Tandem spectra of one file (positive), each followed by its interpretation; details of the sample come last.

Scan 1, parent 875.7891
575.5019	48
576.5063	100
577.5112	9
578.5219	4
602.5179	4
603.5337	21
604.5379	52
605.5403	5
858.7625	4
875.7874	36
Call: Ion formula C55H104NO6+; adduct and structure open. What was isolated is the M+1 isotope of that ion.

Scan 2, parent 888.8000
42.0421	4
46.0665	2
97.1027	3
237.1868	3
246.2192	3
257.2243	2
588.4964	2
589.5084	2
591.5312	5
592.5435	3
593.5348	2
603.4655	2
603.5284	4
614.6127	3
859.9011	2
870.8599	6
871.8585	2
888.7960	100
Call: Ion formula probably C56H106NO6+.

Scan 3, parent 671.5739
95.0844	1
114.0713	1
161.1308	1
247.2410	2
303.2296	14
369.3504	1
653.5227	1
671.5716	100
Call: Tentatively the lipid CE 18:2 (C45H76O2, [M+Na]+).
Peaks: 247.2410 C18H31+; 303.2296 C18H32NaO2+; 671.5716 C45H76NaO2+ precursor

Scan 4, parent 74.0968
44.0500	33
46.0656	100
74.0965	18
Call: Ion formula probably C4H12N+.
Peaks: 44.0500 C2H6N+; 46.0656 C2H8N+; 74.0965 C4H12N+ precursor

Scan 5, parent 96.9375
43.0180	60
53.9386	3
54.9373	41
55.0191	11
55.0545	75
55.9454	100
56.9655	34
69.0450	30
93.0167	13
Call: Formula: undetermined. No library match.

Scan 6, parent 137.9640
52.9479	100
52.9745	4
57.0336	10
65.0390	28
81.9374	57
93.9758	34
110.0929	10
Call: Likely inorganic or metal-containing ion.

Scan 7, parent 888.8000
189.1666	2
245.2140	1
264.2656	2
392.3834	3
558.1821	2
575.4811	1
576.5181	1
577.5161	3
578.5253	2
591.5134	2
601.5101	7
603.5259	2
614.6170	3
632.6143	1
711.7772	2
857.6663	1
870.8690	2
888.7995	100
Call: Ion formula C56H106NO6+; adduct and structure open.

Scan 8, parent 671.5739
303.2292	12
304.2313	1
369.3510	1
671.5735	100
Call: Tentatively the lipid CE 18:2 (C45H76O2, [M+Na]+).
Peaks: 303.2292 C18H32NaO2+; 369.3510 C27H45+; 671.5735 C45H76NaO2+ precursor

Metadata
Organism or sample type: Homo sapiens
Instrument: 6545 Q-TOF LC/MS
Study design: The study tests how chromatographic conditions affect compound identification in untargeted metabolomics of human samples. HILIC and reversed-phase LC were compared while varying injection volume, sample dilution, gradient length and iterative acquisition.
Sample metadata: dose: 20 uL injection
Study: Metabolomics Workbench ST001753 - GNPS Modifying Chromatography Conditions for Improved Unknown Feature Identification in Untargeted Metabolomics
